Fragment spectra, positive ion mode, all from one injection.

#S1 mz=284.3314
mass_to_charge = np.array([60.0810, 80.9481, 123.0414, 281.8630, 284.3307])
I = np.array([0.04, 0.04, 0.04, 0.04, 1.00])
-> The ion is C19H42N+. RT = 8.6 min

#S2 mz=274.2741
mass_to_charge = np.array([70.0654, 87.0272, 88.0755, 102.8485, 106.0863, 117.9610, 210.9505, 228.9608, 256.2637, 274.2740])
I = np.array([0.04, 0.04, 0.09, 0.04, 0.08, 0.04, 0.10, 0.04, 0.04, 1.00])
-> The ion is C16H36NO2+. RT = 5.7 min

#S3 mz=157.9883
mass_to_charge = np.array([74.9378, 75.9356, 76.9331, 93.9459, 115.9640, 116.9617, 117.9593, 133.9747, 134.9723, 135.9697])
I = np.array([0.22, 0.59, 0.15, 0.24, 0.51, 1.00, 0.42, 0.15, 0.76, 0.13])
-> Likely inorganic or metal-containing ion. RT = 12.0 min

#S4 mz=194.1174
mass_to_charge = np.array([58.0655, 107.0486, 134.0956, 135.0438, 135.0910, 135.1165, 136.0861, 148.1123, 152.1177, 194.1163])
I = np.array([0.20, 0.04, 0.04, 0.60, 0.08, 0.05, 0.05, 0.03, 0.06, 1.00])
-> The ion is C11H16NO2+. This scan alone may not settle the call. RT = 11.8 min.
Peak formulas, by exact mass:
- 58.0655 C3H8N+ (C8H8O2 lost)
- 107.0486 C7H7O+ (C4H9NO lost)
- 134.0956 C9H12N+ (C2H4O2 lost)
- 135.0438 C8H7O2+ (C3H9N lost)
- 135.1165 C10H15+ (CHNO2 lost)
- 148.1123 C10H14N+ (CH2O2 lost)
- 194.1163 C11H16NO2+ precursor
Candidates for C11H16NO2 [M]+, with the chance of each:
- (4-carboxyphenyl)methyl-trimethylazanium, C[N+](C)(C)Cc1ccc(C(=O)O)cc1 0.34
- none of these 0.66

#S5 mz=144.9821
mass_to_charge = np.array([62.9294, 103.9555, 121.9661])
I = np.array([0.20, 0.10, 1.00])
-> Likely inorganic or metal-containing ion. RT = 9.3 min

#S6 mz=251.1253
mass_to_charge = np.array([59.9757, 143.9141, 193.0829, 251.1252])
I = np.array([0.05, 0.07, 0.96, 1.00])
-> Tentative composition C12H20NaO4+. RT = 8.9 min.
Peak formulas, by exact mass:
- 193.0829 C9H14NaO3+ (C3H6O lost)
- 251.1252 C12H20NaO4+ precursor

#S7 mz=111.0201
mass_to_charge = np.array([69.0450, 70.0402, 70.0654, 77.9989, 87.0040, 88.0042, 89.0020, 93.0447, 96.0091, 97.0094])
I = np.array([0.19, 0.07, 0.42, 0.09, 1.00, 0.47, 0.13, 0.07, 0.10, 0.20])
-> No formula scored well. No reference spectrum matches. RT = 11.9 min

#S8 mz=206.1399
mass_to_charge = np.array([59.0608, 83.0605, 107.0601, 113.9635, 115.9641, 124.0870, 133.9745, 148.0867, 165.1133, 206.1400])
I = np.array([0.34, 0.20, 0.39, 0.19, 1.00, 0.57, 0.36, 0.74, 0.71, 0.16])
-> The ion is C10H16N5+. RT = 11.9 min.
Peak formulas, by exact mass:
- 59.0608 C2H7N2+ (C8H9N3 lost)
- 83.0605 C4H7N2+ (C6H9N3 lost)
- 107.0601 C6H7N2+ (C4H9N3 lost)
- 124.0870 C6H10N3+ (C4H6N2 lost)
- 148.0867 C8H10N3+ (C2H6N2 lost)
- 165.1133 C8H13N4+ (C2H3N lost)
- 206.1400 C10H16N5+ precursor

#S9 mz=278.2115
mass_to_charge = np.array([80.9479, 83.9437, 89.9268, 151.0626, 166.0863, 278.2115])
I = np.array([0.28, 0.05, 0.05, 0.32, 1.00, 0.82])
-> Likely 2-Ethylhexyl 4-(dimethylamino)benzoate, CCCCC(CC)COC(=O)c1ccc(N(C)C)cc1 (C17H27NO2, [M+H]+). RT = 7.7 min.
Peak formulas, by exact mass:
- 151.0626 C8H9NO2+•
- 166.0863 C9H12NO2+ (C8H16 lost)
- 278.2115 C17H28NO2+ precursor
Candidates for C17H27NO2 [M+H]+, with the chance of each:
- 2-Ethylhexyl 4-(dimethylamino)benzoate, CCCCC(CC)COC(=O)c1ccc(N(C)C)cc1 0.80
- octyl 4-(dimethylamino)benzoate, CCCCCCCCOC(=O)c1ccc(N(C)C)cc1 0.09
- octan-2-yl 4-(dimethylamino)benzoate, CCCCCCC(C)OC(=O)c1ccc(N(C)C)cc1 0.04
- none of these 0.07

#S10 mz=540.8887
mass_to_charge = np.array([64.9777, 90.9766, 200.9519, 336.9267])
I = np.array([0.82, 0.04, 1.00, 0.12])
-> Likely inorganic or metal-containing ion. RT = 11.8 min

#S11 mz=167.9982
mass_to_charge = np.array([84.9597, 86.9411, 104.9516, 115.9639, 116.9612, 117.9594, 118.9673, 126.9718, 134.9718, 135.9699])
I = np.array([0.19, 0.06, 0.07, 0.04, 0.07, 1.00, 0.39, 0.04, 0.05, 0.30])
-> Likely inorganic or metal-containing ion. RT = 11.9 min

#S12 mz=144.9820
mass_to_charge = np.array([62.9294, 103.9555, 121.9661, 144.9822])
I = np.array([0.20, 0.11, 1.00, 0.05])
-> Likely inorganic or metal-containing ion. RT = 9.8 min

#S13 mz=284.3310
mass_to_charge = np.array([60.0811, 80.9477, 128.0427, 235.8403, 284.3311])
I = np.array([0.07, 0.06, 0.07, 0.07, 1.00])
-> The ion is C19H42N+. RT = 7.1 min

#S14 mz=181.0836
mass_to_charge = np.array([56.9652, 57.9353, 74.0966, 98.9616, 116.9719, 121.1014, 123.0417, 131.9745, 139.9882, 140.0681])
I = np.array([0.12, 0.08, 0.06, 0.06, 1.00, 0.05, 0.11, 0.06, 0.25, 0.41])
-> Tentative composition C8H14NaO3+. This spectrum alone may not be enough to confirm it. Much of the strong signal is not assigned to this ion. RT = 8.1 min

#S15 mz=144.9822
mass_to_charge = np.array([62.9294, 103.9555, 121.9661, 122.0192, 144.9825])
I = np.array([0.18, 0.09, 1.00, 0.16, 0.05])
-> Likely inorganic or metal-containing ion. RT = 7.8 min

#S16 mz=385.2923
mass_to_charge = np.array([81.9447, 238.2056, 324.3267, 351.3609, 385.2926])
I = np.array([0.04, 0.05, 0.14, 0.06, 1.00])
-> The ion is C20H42NaO5+. Another ion of the same compound would help confirm this. RT = 7.2 min

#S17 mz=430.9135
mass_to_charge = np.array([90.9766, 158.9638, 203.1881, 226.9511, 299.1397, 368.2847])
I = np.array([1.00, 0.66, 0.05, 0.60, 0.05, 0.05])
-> Reads as salt cluster ion (C6H6O12Na7+). RT = 9.5 min

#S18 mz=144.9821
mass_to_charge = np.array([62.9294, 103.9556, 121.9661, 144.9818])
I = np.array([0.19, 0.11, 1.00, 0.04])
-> Likely inorganic or metal-containing ion. RT = 10.3 min

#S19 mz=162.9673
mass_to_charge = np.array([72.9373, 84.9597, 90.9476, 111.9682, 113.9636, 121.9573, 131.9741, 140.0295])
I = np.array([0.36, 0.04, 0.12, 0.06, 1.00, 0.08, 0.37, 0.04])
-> Likely inorganic or metal-containing ion. RT = 12.0 min

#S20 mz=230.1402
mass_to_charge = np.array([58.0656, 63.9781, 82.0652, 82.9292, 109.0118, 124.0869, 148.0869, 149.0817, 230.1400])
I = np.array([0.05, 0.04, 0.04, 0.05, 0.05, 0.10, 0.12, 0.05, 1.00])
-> Tentative composition C12H16N5+. This scan alone may not settle the call. RT = 7.9 min.
Peak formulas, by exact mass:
- 58.0656 C3H8N+ (C9H8N4 lost)
- 82.0652 C5H8N+ (C7H8N4 lost)
- 124.0869 C6H10N3+ (C6H6N2 lost)
- 148.0869 C8H10N3+ (C4H6N2 lost)
- 149.0817 C7H9N4+ (C5H7N lost)
- 230.1400 C12H16N5+ precursor

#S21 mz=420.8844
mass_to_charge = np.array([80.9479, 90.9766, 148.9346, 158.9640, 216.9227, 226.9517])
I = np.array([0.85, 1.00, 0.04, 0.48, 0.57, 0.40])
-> Likely inorganic or metal-containing ion. RT = 11.8 min

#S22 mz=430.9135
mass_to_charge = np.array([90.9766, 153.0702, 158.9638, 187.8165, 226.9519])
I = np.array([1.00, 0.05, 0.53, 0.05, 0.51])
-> Reads as salt cluster ion (C6H6O12Na7+). RT = 10.1 min

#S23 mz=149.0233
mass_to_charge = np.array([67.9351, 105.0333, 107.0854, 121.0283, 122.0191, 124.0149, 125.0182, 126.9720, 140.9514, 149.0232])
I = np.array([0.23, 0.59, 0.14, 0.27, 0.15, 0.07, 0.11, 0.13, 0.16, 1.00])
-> The ion is C8H5O3+. RT = 6.5 min

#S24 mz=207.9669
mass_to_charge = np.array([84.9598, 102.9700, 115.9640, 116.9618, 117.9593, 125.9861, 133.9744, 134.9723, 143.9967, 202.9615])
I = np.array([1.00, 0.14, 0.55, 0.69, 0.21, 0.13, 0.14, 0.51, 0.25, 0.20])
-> Likely inorganic or metal-containing ion. RT = 12.1 min

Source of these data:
Mass spectrometer: Q Exactive
Run details: material: glycoursodeoxycholic acid; method: C18 reverse phase, positive ESI, Q Exactive; run type: standard
Title: ONR Primary Bile acids
